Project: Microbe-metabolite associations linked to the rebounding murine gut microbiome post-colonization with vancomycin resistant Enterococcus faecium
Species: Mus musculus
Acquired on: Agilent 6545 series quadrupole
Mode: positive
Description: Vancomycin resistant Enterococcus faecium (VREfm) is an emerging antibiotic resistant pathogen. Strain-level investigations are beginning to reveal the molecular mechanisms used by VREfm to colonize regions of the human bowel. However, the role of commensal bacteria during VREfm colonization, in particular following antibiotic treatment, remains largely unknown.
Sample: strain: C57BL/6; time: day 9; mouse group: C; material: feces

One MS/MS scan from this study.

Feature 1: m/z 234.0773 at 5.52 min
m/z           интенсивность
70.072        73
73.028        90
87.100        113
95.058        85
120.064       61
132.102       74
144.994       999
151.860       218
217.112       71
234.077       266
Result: Likely formula C7H17NO4S ([M+Na]+, ion C7H17NNaO4S+). A better scan would help confirm this.
Peaks:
  m/z 73.028 C3H5O2+
  m/z 132.102 C6H14NO2+
  m/z 144.994 C3H6NaO3S+
  m/z 234.077 C7H17NNaO4S+ (precursor)
Possible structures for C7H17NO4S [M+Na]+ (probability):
  C[N+](C)(CCO)CCCS(=O)(=O)[O-] (0.46)
  other (0.54)
